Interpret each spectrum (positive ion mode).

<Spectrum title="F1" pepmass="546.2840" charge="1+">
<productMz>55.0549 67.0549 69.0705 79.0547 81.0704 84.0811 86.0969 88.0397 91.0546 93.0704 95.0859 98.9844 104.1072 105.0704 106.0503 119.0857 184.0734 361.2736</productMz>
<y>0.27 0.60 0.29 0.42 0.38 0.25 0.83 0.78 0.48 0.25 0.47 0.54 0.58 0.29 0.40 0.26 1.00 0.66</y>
<assignment>"C4H7+" "C5H7+" "C5H9+" "C6H7+" "C6H9+" "C5H10N+" "C5H12N+" "C3H6NO2+" "C7H7+" "C7H9+" "C7H11+" "H4O4P+" "C5H14NO+" "C8H9+" "C3H8NO3+" "C9H11+" "C5H15NO4P+" "C23H37O3+"</assignment>
</Spectrum>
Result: A weak lead: LPS 20:4, C26H44NO9P, [M+H]+. Eluted at 347 s.

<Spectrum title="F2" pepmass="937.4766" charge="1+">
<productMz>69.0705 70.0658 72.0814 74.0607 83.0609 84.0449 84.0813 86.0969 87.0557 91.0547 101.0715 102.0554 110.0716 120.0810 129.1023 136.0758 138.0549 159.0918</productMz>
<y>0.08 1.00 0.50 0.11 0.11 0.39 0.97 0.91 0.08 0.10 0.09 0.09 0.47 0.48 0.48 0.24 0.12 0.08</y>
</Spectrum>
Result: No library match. No confident formula. Fragments with one fitting formula: 159.0918 C10H11N2+, 120.0810 C8H10N+, 110.0716 C5H8N3+, 102.0554 C4H8NO2+, 101.0715 C4H9N2O+, 91.0547 C7H7+, 87.0557 C3H7N2O+, 86.0969 C5H12N+, 84.0813 C5H10N+, 84.0449 C4H6NO+, 83.0609 C4H7N2+, 74.0607 C3H8NO+, 72.0814 C4H10N+, 70.0658 C4H8N+, 69.0705 C5H9+. Possible markers: 120.0810 (phenylalanine immonium), 110.0716 (histidine immonium), 86.0969 (leucine or isoleucine immonium). Eluted at 360 s.

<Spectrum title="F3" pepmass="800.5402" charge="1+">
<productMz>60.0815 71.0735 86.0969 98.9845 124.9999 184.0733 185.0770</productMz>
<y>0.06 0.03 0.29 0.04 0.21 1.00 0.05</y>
<assignment>"C3H10N+" "" "C5H12N+" "" "C2H6O4P+" "C5H15NO4P+" ""</assignment>
</Spectrum>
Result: Ion C43H79NO10P+, likely [M+H]+ of C43H78NO10P; structure open. Class: Glycerophospholipids. Eluted at 203 s.

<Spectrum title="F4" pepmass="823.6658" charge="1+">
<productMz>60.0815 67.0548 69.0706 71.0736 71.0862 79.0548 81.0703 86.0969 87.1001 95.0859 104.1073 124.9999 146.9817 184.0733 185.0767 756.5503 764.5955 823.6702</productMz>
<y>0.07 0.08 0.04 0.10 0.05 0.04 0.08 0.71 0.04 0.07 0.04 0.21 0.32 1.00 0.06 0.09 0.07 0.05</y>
<assignment>"C3H10N+" "C5H7+" "" "" "C5H11+" "" "C6H9+" "C5H12N+" "" "C7H11+" "C5H14NO+" "" "C2H5NaO4P+" "" "" "" "C43H84NNaO6P+ (loss of C3H9N)" "C46H93N2NaO6P+ precursor"</assignment>
</Spectrum>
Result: Best ion formula, uncertain: C46H93N2NaO6P+. Eluted at 336 s.

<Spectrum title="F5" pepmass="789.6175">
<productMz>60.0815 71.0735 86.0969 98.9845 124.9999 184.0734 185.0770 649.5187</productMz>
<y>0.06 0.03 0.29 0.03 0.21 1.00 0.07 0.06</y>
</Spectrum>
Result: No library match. No confident formula. Fragments with one fitting formula: 86.0969 C5H12N+, 60.0815 C3H10N+. Eluted at 225 s.

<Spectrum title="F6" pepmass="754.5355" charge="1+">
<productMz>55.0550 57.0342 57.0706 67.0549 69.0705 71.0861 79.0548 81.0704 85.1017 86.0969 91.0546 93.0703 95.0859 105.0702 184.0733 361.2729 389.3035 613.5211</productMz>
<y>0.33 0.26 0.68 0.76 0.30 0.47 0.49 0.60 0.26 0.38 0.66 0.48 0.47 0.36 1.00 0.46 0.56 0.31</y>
<assignment>"C4H7+" "C3H5O+" "C4H9+" "C5H7+" "C5H9+" "C5H11+" "C6H7+" "C6H9+" "C6H13+" "C5H12N+" "C7H7+" "C7H9+" "C7H11+" "C8H9+" "C5H15NO4P+" "" "" "C40H69O4+"</assignment>
</Spectrum>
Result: Best ion formula, uncertain: C42H77NO8P+. Class: Glycerophospholipids. Eluted at 230 s.

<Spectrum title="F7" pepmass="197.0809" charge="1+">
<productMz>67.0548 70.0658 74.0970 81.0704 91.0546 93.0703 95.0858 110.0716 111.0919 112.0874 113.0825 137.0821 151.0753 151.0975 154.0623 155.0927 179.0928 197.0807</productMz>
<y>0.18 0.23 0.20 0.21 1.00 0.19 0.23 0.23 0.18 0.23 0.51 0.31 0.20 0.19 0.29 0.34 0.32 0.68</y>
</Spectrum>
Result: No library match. No confident formula. Precursor loses CH2O2 to 151.0753. Fragments with one fitting formula: 95.0858 C7H11+, 93.0703 C7H9+, 91.0546 C7H7+, 81.0704 C6H9+, 67.0548 C5H7+. Possible markers: 91.0546 (benzyl or tropylium). Eluted at 286 s.

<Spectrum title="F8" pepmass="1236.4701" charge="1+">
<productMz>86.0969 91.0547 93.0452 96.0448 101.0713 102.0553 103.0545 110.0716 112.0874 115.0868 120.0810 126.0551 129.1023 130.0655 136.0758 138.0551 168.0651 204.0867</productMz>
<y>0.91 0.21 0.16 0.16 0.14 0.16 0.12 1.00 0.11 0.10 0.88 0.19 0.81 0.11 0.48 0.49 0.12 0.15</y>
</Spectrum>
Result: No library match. No confident formula. Fragments with one fitting formula: 130.0655 C9H8N+, 120.0810 C8H10N+, 115.0868 C5H11N2O+, 110.0716 C5H8N3+, 103.0545 C8H7+, 102.0553 C4H8NO2+, 101.0713 C4H9N2O+, 96.0448 C5H6NO+, 93.0452 C5H5N2+, 91.0547 C7H7+, 86.0969 C5H12N+. Possible markers: 120.0810 (phenylalanine immonium), 110.0716 (histidine immonium), 91.0547 (benzyl or tropylium). Eluted at 362 s.

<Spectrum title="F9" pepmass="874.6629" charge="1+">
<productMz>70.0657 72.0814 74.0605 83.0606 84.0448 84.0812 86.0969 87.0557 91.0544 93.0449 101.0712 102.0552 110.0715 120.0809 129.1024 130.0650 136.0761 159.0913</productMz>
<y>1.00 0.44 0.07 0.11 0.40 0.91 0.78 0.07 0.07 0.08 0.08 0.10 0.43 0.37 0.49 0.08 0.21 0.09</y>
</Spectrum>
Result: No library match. No confident formula. Fragments with one fitting formula: 136.0761 C8H10NO+, 130.0650 C9H8N+, 120.0809 C8H10N+, 110.0715 C5H8N3+, 102.0552 C4H8NO2+, 101.0712 C4H9N2O+, 93.0449 C5H5N2+, 91.0544 C7H7+, 87.0557 C3H7N2O+, 86.0969 C5H12N+, 84.0812 C5H10N+, 84.0448 C4H6NO+, 83.0606 C4H7N2+, 74.0605 C3H8NO+, 72.0814 C4H10N+, 70.0657 C4H8N+. Possible markers: 136.0761 (tyrosine immonium), 120.0809 (phenylalanine immonium), 110.0715 (histidine immonium). Eluted at 371 s.

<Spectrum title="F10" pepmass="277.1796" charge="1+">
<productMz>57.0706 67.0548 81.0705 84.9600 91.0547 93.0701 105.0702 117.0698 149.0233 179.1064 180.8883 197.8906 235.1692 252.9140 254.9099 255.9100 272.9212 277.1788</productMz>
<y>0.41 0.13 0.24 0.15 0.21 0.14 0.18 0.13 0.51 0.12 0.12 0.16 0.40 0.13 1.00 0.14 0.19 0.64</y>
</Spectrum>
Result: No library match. No confident formula. Precursor loses C2H2O to 235.1692. Fragments with one fitting formula: 117.0698 C9H9+, 105.0702 C8H9+, 93.0701 C7H9+, 91.0547 C7H7+, 81.0705 C6H9+, 67.0548 C5H7+, 57.0706 C4H9+. Possible markers: 91.0547 (benzyl or tropylium). Eluted at 113 s.

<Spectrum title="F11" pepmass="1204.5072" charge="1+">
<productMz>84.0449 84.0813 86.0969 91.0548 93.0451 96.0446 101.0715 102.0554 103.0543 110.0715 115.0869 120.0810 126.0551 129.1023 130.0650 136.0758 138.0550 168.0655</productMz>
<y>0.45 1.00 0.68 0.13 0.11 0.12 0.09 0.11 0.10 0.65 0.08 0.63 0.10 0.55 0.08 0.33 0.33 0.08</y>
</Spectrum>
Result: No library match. No confident formula. Fragments with one fitting formula: 130.0650 C9H8N+, 120.0810 C8H10N+, 115.0869 C5H11N2O+, 110.0715 C5H8N3+, 103.0543 C8H7+, 102.0554 C4H8NO2+, 101.0715 C4H9N2O+, 96.0446 C5H6NO+, 93.0451 C5H5N2+, 91.0548 C7H7+, 86.0969 C5H12N+, 84.0813 C5H10N+, 84.0449 C4H6NO+. Possible markers: 120.0810 (phenylalanine immonium), 110.0715 (histidine immonium), 86.0969 (leucine or isoleucine immonium). Eluted at 363 s.

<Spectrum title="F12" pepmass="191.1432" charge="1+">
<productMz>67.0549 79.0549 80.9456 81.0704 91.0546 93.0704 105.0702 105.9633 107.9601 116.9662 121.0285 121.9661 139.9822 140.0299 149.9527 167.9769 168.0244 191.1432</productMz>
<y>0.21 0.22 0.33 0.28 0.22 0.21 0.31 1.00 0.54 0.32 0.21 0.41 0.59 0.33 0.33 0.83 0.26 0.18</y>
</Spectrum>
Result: Best ion formula, uncertain: C13H19O+. This scan alone may not settle the call. Some main peaks are unassigned, so the spectrum may be mixed. Eluted at 361 s.

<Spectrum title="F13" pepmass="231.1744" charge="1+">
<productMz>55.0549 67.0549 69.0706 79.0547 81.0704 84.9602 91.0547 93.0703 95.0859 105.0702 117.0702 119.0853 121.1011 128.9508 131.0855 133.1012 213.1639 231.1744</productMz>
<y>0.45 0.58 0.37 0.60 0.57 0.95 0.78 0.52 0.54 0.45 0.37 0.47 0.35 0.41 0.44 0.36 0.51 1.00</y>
<assignment>"C4H7+" "C5H7+" "C5H9+" "C6H7+" "C6H9+" "" "C7H7+" "C7H9+" "C7H11+" "C8H9+" "C9H9+" "C9H11+" "C9H13+" "" "C10H11+" "C10H13+ (loss of C6H10O)" "C16H21+ (loss of H2O)" "C16H23O+ precursor"</assignment>
</Spectrum>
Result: Best ion formula, uncertain: C16H23O+. This spectrum alone may not be enough to confirm it. Eluted at 114 s.

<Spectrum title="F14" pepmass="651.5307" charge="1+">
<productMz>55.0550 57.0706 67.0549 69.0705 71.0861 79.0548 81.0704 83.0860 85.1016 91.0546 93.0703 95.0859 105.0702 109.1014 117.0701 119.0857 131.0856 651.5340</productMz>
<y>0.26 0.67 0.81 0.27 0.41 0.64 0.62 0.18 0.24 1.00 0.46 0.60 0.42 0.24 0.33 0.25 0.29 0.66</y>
<assignment>"C4H7+" "C4H9+" "C5H7+" "C5H9+" "C5H11+" "C6H7+" "C6H9+" "C6H11+" "C6H13+" "C7H7+" "C7H9+" "C7H11+" "C8H9+" "C8H13+" "C9H9+" "C9H11+" "C10H11+" "C43H71O4+ precursor"</assignment>
</Spectrum>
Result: Best ion formula, uncertain: C43H71O4+. Eluted at 223 s.

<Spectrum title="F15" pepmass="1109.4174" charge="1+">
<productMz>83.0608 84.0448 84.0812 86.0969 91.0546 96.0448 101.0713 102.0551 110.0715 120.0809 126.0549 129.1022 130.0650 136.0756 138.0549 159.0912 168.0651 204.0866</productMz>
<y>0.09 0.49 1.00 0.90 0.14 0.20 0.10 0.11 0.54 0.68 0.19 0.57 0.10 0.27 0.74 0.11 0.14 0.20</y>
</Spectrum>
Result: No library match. No confident formula. Fragments with one fitting formula: 130.0650 C9H8N+, 120.0809 C8H10N+, 110.0715 C5H8N3+, 102.0551 C4H8NO2+, 101.0713 C4H9N2O+, 96.0448 C5H6NO+, 91.0546 C7H7+, 86.0969 C5H12N+, 84.0812 C5H10N+, 84.0448 C4H6NO+, 83.0608 C4H7N2+. Possible markers: 120.0809 (phenylalanine immonium), 110.0715 (histidine immonium), 84.0812 (lysine or pipecolate immonium). Eluted at 353 s.

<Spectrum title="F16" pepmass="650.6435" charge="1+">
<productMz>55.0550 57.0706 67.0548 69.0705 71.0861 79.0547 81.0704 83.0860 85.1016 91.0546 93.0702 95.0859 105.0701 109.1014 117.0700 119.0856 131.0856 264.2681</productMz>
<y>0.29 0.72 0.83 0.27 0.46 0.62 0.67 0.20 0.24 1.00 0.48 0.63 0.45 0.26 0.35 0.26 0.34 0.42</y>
<assignment>"C4H7+" "C4H9+" "C5H7+" "C5H9+" "C5H11+" "C6H7+" "C6H9+" "C6H11+" "C6H13+" "C7H7+" "C7H9+" "C7H11+" "C8H9+" "C8H13+" "C9H9+" "C9H11+" "C10H11+" "C18H34N+"</assignment>
</Spectrum>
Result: Probably Cer 42:1;O2, C42H83NO3, as [M+H]+. Eluted at 261 s.

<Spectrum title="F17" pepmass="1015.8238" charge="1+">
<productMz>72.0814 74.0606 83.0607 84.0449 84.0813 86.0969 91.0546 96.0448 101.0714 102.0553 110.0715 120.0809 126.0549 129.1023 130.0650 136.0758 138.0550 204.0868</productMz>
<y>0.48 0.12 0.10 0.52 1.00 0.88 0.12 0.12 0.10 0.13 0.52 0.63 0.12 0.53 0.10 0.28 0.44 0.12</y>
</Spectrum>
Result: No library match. No confident formula. Fragments with one fitting formula: 130.0650 C9H8N+, 120.0809 C8H10N+, 110.0715 C5H8N3+, 102.0553 C4H8NO2+, 101.0714 C4H9N2O+, 96.0448 C5H6NO+, 91.0546 C7H7+, 86.0969 C5H12N+, 84.0813 C5H10N+, 84.0449 C4H6NO+, 83.0607 C4H7N2+, 74.0606 C3H8NO+, 72.0814 C4H10N+. Possible markers: 120.0809 (phenylalanine immonium), 110.0715 (histidine immonium), 86.0969 (leucine or isoleucine immonium). Eluted at 355 s.

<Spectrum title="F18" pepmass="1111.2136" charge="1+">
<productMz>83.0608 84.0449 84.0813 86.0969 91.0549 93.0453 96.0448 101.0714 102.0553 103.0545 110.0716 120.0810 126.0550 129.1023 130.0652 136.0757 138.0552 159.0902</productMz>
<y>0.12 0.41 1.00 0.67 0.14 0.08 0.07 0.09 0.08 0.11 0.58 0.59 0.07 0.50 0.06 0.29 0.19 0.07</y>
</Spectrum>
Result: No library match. No confident formula. Fragments with one fitting formula: 138.0552 C7H8NO2+, 130.0652 C9H8N+, 120.0810 C8H10N+, 110.0716 C5H8N3+, 103.0545 C8H7+, 102.0553 C4H8NO2+, 101.0714 C4H9N2O+, 96.0448 C5H6NO+, 93.0453 C5H5N2+, 91.0549 C7H7+, 86.0969 C5H12N+, 84.0813 C5H10N+, 84.0449 C4H6NO+, 83.0608 C4H7N2+. Possible markers: 120.0810 (phenylalanine immonium), 110.0716 (histidine immonium), 86.0969 (leucine or isoleucine immonium). Eluted at 367 s.

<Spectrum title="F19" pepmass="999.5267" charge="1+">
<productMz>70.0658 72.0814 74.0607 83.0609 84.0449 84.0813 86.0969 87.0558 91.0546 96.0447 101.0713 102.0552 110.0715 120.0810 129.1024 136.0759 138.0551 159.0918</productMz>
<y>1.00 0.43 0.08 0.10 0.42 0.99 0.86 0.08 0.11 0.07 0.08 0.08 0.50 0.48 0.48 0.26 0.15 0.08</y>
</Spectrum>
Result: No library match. No confident formula. Fragments with one fitting formula: 159.0918 C10H11N2+, 120.0810 C8H10N+, 110.0715 C5H8N3+, 102.0552 C4H8NO2+, 101.0713 C4H9N2O+, 96.0447 C5H6NO+, 91.0546 C7H7+, 87.0558 C3H7N2O+, 86.0969 C5H12N+, 84.0813 C5H10N+, 84.0449 C4H6NO+, 83.0609 C4H7N2+, 74.0607 C3H8NO+, 72.0814 C4H10N+, 70.0658 C4H8N+. Possible markers: 120.0810 (phenylalanine immonium), 110.0715 (histidine immonium), 86.0969 (leucine or isoleucine immonium). Eluted at 361 s.

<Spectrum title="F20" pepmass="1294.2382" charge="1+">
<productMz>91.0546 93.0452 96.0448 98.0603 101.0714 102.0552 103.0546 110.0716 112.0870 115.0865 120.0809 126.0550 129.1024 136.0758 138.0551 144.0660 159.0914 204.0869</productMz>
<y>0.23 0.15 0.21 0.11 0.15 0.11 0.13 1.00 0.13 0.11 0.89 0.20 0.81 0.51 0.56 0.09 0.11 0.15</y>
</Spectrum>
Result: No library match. No confident formula. Fragments with one fitting formula: 159.0914 C10H11N2+, 144.0660 C6H10NO3+, 120.0809 C8H10N+, 115.0865 C5H11N2O+, 112.0870 C5H10N3+, 110.0716 C5H8N3+, 103.0546 C8H7+, 102.0552 C4H8NO2+, 101.0714 C4H9N2O+, 98.0603 C5H8NO+, 96.0448 C5H6NO+, 93.0452 C5H5N2+, 91.0546 C7H7+. Possible markers: 120.0809 (phenylalanine immonium), 110.0716 (histidine immonium), 91.0546 (benzyl or tropylium). Eluted at 362 s.

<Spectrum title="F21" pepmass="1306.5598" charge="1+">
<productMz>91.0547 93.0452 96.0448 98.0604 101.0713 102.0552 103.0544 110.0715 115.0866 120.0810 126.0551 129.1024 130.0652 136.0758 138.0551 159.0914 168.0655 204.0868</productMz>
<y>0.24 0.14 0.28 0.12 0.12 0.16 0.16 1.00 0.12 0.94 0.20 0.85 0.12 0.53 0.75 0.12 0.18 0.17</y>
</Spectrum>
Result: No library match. No confident formula. Fragments with one fitting formula: 159.0914 C10H11N2+, 130.0652 C9H8N+, 120.0810 C8H10N+, 115.0866 C5H11N2O+, 110.0715 C5H8N3+, 103.0544 C8H7+, 102.0552 C4H8NO2+, 101.0713 C4H9N2O+, 98.0604 C5H8NO+, 96.0448 C5H6NO+, 93.0452 C5H5N2+, 91.0547 C7H7+. Possible markers: 120.0810 (phenylalanine immonium), 110.0715 (histidine immonium), 91.0547 (benzyl or tropylium). Eluted at 361 s.

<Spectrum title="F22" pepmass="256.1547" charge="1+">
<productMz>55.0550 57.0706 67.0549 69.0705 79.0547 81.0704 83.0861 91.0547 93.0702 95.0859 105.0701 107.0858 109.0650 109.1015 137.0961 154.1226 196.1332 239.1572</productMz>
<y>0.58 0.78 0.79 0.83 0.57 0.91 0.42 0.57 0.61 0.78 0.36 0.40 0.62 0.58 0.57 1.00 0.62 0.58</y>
<assignment>"C4H7+" "C4H9+" "C5H7+" "C5H9+" "C6H7+" "C6H9+" "C6H11+" "C7H7+" "C7H9+" "C7H11+" "C8H9+" "C8H11+" "C7H9O+" "C8H13+" "C9H13O+" "C9H16NO+" "C11H18NO2+ (loss of C2H4O2)" ""</assignment>
</Spectrum>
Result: Composition C13H22NO4+; not identified further. This scan alone may not settle the call. Eluted at 144 s.

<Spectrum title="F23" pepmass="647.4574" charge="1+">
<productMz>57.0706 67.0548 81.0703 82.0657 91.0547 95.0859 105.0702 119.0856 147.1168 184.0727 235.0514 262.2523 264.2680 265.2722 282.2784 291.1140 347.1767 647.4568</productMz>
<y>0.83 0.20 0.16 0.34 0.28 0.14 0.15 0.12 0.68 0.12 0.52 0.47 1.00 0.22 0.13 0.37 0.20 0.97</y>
<assignment>"C4H9+" "C5H7+" "C6H9+" "" "C7H7+" "C7H11+" "C8H9+" "C9H11+" "C11H15+" "" "C12H12O3P+" "" "" "" "" "C16H20O3P+" "C20H28O3P+" "C42H64O3P+ precursor"</assignment>
</Spectrum>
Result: Ion C42H64O3P+, likely [M+H]+ of C42H63O3P; structure open. Class: Benzene and substituted derivatives. Eluted at 276 s.

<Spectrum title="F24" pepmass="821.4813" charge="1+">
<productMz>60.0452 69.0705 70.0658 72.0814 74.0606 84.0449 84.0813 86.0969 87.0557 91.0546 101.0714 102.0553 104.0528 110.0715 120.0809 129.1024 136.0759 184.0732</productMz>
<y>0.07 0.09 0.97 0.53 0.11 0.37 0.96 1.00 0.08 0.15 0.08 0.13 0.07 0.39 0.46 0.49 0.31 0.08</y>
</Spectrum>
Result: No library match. No confident formula. Fragments with one fitting formula: 120.0809 C8H10N+, 110.0715 C5H8N3+, 102.0553 C4H8NO2+, 101.0714 C4H9N2O+, 91.0546 C7H7+, 87.0557 C3H7N2O+, 86.0969 C5H12N+, 84.0813 C5H10N+, 84.0449 C4H6NO+, 74.0606 C3H8NO+, 72.0814 C4H10N+, 70.0658 C4H8N+, 69.0705 C5H9+, 60.0452 C2H6NO+. Possible markers: 120.0809 (phenylalanine immonium), 110.0715 (histidine immonium), 84.0813 (lysine or pipecolate immonium). Eluted at 362 s.

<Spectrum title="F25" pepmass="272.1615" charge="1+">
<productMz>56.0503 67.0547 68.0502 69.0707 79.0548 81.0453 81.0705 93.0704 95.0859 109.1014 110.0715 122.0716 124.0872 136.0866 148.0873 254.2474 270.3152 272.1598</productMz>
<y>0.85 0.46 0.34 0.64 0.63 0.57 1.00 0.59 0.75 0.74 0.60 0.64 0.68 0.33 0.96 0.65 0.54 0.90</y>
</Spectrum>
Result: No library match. Tentative formulas, best first: C13H18N7+ (90% of fragment height). Fragments with one fitting formula: 136.0866 C7H10N3+, 124.0872 C6H10N3+, 122.0716 C6H8N3+, 110.0715 C5H8N3+, 109.1014 C8H13+, 95.0859 C7H11+, 93.0704 C7H9+, 81.0705 C6H9+, 81.0453 C4H5N2+, 79.0548 C6H7+, 69.0707 C5H9+, 68.0502 C4H6N+, 67.0547 C5H7+, 56.0503 C3H6N+. Possible markers: 110.0715 (histidine immonium). Eluted at 324 s.

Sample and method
Organism or sample type: Mus musculus
Acquired on: Q Exactive
Study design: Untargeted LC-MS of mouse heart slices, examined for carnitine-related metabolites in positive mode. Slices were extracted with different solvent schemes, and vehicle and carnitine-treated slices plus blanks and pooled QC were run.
Sample metadata: latitude and longitude as deposited: 35.19 N, 97.44 W; method: C8 column, positive mode, Q Exactive; material: heart slices; extract: methanol-water (1:1)
Project: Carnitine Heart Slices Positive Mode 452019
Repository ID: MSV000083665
